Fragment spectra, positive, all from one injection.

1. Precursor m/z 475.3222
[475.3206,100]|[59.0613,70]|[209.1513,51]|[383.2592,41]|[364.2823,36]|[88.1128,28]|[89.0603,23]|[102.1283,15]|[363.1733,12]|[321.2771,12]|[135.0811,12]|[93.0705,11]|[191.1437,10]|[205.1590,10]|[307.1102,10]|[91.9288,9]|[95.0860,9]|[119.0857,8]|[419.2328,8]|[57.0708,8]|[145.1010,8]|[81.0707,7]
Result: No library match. Candidate ion formulas, none certain: C22H39N10O2+ 0.10. By mass alone: 102.1283 C6H16N+, 95.0860 C7H11+, 93.0705 C7H9+, 89.0603 C4H9O2+, 88.1128 C5H14N+, 81.0707 C6H9+, 59.0613 C2H7N2+, 57.0708 C4H9+. Retention time: 3.4 min.

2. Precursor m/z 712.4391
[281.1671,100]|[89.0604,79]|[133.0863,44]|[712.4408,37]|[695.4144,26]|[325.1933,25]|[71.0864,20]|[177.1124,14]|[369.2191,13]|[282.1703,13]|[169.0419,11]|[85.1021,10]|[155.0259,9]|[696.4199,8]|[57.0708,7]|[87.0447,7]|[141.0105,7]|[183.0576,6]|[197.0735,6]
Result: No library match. Candidate ion formulas, none certain: C36H62N3O11+ 0.48; C34H67NO12P+ 0.13. Losses from the precursor: NH3 to 695.4144. By mass alone: 89.0604 C4H9O2+, 87.0447 C4H7O2+, 85.1021 C6H13+, 71.0864 C5H11+, 57.0708 C4H9+. Retention time: 3.4 min.

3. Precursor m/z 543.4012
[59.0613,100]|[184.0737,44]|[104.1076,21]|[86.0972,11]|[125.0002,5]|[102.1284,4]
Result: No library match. No formula scored well. By mass alone: 104.1076 C5H14NO+, 86.0972 C5H12N+, 59.0613 C2H7N2+. Retention time: 3.4 min.

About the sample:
Sample origin: Homo sapiens
Mass spectrometer: Q-Exactive
Preparation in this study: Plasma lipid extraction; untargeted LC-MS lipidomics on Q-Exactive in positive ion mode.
Material: plasma
Clinical group: early-stage lung cancer
Method: positive mode LC-MS, Q-Exactive
Project: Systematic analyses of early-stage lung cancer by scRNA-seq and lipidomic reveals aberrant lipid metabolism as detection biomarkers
